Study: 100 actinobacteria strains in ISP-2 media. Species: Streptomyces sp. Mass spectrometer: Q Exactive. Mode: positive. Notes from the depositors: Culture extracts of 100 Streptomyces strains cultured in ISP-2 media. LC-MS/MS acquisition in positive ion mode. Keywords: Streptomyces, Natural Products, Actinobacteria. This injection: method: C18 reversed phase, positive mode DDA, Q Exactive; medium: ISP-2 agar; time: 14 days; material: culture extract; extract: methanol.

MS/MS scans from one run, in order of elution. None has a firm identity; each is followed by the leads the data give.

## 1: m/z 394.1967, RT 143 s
[102.0550, 7] [C4H8NO2+] [102.0914, 5] [C5H12NO+] [120.0808, 16] [C8H10N+] [128.1070, 2] [166.0864, 24] [C9H12NO2+]
[183.1129, 9] [C9H15N2O2+] [201.1234, 91] [C9H17N2O3+] [202.1272, 4] [229.1184, 54] [C10H17N2O4+] [230.1219, 4]
[231.1130, 6] [C13H15N2O2+] [235.1078, 24] [C12H15N2O3+] [247.1291, 3] [251.1390, 7] [C13H19N2O3+] [263.1022, 3]
[277.1184, 27] [C14H17N2O4+] [278.1225, 2] [281.1133, 100] [C13H17N2O5+] [282.1169, 6] [295.1290, 2]
[394.1967, 13] [C19H28N3O6+ precursor]
Likely Glu-Val-Phe, CC(C)C(NC(=O)C(N)CCC(=O)O)C(=O)NC(Cc1ccccc1)C(=O)O or a close isomer (C19H27N3O6, [M+H]+). Estimated probability 0.82.

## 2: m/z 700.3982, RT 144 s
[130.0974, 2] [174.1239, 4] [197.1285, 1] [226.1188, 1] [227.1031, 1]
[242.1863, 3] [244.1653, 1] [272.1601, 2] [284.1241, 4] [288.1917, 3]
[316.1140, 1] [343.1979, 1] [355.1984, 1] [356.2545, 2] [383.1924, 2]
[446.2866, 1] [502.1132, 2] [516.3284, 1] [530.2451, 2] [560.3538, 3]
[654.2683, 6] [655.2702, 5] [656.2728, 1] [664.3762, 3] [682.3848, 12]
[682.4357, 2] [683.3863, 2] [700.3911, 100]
Mass differences fit 2 H2O to 664.3762. By mass alone: 174.1239 C7H16N3O2+, 130.0974 C5H12N3O+.

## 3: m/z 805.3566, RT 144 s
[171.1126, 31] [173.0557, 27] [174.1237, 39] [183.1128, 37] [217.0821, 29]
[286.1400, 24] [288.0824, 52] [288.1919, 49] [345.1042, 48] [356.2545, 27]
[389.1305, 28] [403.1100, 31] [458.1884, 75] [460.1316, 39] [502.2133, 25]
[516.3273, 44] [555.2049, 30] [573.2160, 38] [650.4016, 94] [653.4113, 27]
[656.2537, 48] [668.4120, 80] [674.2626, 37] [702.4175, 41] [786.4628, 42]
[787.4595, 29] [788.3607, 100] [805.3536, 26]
By mass alone: 174.1237 C7H16N3O2+, 173.0557 C6H9N2O4+, 171.1126 C8H15N2O2+.

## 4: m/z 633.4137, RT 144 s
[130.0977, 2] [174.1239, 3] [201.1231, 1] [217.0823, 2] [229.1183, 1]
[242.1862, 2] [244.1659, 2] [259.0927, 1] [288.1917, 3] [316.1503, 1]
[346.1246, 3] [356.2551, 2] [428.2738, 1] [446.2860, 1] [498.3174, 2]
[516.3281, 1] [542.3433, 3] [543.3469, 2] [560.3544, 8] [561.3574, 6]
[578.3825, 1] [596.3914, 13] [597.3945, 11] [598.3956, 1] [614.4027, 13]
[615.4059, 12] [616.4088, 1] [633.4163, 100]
Tentative composition C40H57O6+.

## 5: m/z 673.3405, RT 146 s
[116.0706, 8] [C5H10NO2+] [183.1492, 84] [C10H19N2O+] [184.1527, 5] [185.0921, 9] [C8H13N2O3+] [196.0608, 4]
[203.1026, 11] [C8H15N2O4+] [211.1441, 100] [C11H19N2O2+] [212.1478, 6] [213.0870, 26] [C9H13N2O4+] [231.0976, 18] [C9H15N2O5+]
[231.1704, 18] [C11H23N2O3+] [245.0764, 4] [C9H13N2O6+] [298.1760, 10] [C14H24N3O4+] [326.1711, 35] [C15H24N3O5+] [327.1744, 5]
[328.1140, 7] [C13H18N3O7+] [328.2231, 88] [C16H30N3O4+] [329.2265, 9] [346.1247, 37] [C13H20N3O8+] [370.1246, 15] [C15H20N3O8+]
[387.1873, 7] [414.1870, 9] [C18H28N3O8+] [425.1667, 9] [443.1774, 29] [C18H27N4O9+] [443.2500, 18]
[528.2661, 8] [C23H38N5O9+] [538.2511, 6] [C24H36N5O9+] [556.2615, 14] [C24H38N5O10+]
Tentative composition C29H49N6O12+. Estimated probability 0.54.

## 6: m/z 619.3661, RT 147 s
[100.0393, 4] [102.0913, 4] [119.1179, 3] [154.0864, 5] [C8H12NO2+] [165.1024, 7] [C9H13N2O+]
[166.0864, 5] [C9H12NO2+] [183.1129, 7] [C9H15N2O2+] [184.0968, 3] [197.1283, 3] [201.1234, 100] [C9H17N2O3+]
[202.1270, 5] [215.1393, 3] [219.1340, 25] [C9H19N2O4+] [225.1236, 4] [243.1339, 4]
[283.1290, 13] [C13H19N2O5+] [301.1395, 38] [C13H21N2O6+] [302.1427, 3] [319.2341, 34] [C14H31N4O4+] [320.2378, 3]
[401.2397, 46] [402.2425, 4] [419.2503, 42] [C18H35N4O7+] [420.2538, 4] [501.2555, 3]
[519.3501, 41] [C23H47N6O7+] [520.3538, 6] [619.3663, 27] [C27H51N6O10+ precursor]
Likely Desferrioxamine G1, NCCCCCN(O)C(=O)CCC(O)=NCCCCCN(O)C(=O)CCC(O)=NCCCCCN(O)C(=O)CCC(=O)O or a close isomer (C27H50N6O10, [M+H]+). Class: Fatty Acyls. Estimated probability 0.77.
Ranked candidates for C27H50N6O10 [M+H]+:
Desferrioxamine G1, NCCCCCN(O)C(=O)CCC(O)=NCCCCCN(O)C(=O)CCC(O)=NCCCCCN(O)C(=O)CCC(=O)O, p=0.47
something else, p=0.53

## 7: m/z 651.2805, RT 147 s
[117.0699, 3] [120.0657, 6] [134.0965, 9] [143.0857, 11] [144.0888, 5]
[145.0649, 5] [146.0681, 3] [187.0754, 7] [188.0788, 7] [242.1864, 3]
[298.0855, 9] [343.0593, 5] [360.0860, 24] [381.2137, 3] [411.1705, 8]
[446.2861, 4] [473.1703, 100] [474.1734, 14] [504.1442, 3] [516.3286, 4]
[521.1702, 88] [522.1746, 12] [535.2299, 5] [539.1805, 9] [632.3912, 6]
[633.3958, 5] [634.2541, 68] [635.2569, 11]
Candidate ion formulas, none certain: C37H39N4O7+, score 0.58. Under C37H39N4O7+: fragment formulas: 634.2541 C37H36N3O7+, 539.1805 C31H27N2O7+, 521.1702 C31H25N2O6+, 473.1703 C27H25N2O6+, 446.2861 C33H36N+, 411.1705 C26H23N2O3+, 360.0860 C21H14NO5+, 343.0593 C21H11O5+, 298.0855 C20H12NO2+, 187.0754 C12H11O2+, 145.0649 C10H9O+, 143.0857 C11H11+, 134.0965 C9H12N+, 120.0657 C4H10NO3+. Mass differences fit NH3 to 634.2541.

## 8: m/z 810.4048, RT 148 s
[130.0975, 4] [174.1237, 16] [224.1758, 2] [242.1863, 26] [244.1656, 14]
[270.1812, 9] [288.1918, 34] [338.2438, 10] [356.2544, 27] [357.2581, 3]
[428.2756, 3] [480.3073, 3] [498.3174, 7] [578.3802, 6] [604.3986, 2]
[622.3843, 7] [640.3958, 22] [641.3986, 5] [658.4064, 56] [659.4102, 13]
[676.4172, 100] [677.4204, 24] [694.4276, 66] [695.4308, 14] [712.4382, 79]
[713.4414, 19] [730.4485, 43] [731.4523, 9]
Mass differences fit SO3 to 730.4485. By mass alone: 174.1237 C7H16N3O2+.

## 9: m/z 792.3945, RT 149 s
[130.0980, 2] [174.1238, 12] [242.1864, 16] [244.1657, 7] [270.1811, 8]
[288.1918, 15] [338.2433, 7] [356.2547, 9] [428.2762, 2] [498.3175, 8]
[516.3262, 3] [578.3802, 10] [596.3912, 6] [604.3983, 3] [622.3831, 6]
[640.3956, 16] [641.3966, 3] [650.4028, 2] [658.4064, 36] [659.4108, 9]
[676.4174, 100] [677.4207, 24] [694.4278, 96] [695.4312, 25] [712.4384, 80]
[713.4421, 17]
Mass differences fit SO3 to 712.4384. By mass alone: 174.1238 C7H16N3O2+.

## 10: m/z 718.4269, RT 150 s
[130.0988, 2] [174.1253, 3] [186.1253, 1] [214.1204, 1] [242.1864, 2] [C12H24N3O2+]
[244.1655, 2] [C11H22N3O3+] [270.1814, 1] [C13H24N3O3+] [288.1917, 4] [C13H26N3O4+] [299.1602, 1] [C14H23N2O5+] [317.1708, 1] [C14H25N2O6+]
[338.2440, 1] [C18H32N3O3+] [346.1262, 1] [356.2542, 2] [C18H34N3O4+] [441.1974, 1] [446.2857, 1] [C21H40N3O7+]
[578.3798, 2] [C31H52N3O7+] [596.3909, 4] [C31H54N3O8+] [597.3941, 1] [656.4271, 3] [C37H58N3O7+] [657.4307, 1]
[674.4380, 15] [C37H60N3O8+] [675.4407, 4] [682.4064, 2] [C38H56N3O8+] [686.4229, 1] [699.4185, 1]
[700.4169, 15] [C38H58N3O9+] [701.4203, 3] [718.4278, 100] [C38H60N3O10+ precursor]
Tentative composition C38H60N3O10+. Estimated probability 0.58.

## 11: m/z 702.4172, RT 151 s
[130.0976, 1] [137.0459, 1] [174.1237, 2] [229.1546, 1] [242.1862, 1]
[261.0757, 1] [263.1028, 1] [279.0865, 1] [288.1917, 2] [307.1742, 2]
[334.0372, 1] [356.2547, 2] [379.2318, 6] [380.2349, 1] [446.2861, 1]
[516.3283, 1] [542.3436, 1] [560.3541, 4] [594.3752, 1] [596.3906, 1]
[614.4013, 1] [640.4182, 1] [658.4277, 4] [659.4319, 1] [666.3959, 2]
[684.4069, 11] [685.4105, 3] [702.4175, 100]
Candidate ion formulas, none certain: C34H60N3O12+, score 0.38. Mass differences fit H2O to 684.4069, 2 H2O to 666.3959, CO2 to 658.4277. By mass alone: 174.1237 C7H16N3O2+, 137.0459 C5H5N4O+, 130.0976 C5H12N3O+.

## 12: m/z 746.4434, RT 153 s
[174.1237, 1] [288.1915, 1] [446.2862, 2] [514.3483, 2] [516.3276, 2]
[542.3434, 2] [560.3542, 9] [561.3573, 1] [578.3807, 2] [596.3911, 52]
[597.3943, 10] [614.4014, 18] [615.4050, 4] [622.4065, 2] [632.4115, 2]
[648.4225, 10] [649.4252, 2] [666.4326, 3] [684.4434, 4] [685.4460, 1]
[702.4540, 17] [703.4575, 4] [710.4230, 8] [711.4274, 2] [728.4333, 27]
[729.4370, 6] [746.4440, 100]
Candidate ion formulas, none certain: C36H64N3O13+, score 0.29; C48H60NO6+, score 0.23. Mass differences fit H2O to 728.4333, 2 H2O to 710.4230, CO2 to 702.4540, C5H8O4 to 614.4014.

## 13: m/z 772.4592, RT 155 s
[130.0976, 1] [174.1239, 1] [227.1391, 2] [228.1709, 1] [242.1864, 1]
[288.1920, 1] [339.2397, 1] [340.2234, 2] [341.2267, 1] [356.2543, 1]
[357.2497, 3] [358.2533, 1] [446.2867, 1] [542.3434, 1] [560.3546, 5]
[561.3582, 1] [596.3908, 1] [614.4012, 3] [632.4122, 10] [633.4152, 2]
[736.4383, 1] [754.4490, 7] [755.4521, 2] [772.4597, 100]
Mass differences fit H2O to 754.4490. By mass alone: 174.1239 C7H16N3O2+, 130.0976 C5H12N3O+.

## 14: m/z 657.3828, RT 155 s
[158.1178, 9] [C8H16NO2+] [174.1237, 3] [C7H16N3O2+] [185.1287, 4] [C9H17N2O2+] [197.1286, 26] [C10H17N2O2+] [201.1235, 29] [C9H17N2O3+]
[215.1393, 15] [C10H19N2O3+] [227.1395, 4] [C11H19N2O3+] [229.1553, 3] [C11H21N2O3+] [239.1393, 49] [C12H19N2O3+] [240.1425, 3]
[242.1869, 4] [C12H24N3O2+] [257.1498, 70] [C12H21N2O4+] [258.1538, 5] [283.1289, 11] [C13H19N2O5+] [288.1921, 3] [C13H26N3O4+]
[339.1553, 7] [340.2231, 3] [C17H30N3O4+] [346.1265, 3] [356.2542, 3] [C18H34N3O4+] [357.2500, 13] [C17H33N4O4+]
[375.2615, 6] [401.2401, 25] [C18H33N4O6+] [439.2553, 9] [457.2662, 44] [C21H37N4O7+] [458.2695, 6]
[638.3647, 5] [639.3678, 4] [657.3813, 100] [C30H53N6O10+ precursor]
Likely formula C30H52N6O10 ([M+H]+, ion C30H53N6O10+). Estimated probability 0.78.

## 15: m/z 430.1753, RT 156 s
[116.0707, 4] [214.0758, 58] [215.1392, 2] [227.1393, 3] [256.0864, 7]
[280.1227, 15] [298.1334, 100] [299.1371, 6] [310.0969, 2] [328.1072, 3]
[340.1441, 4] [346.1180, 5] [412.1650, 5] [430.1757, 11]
Mass differences fit C5H8O4 to 298.1334.
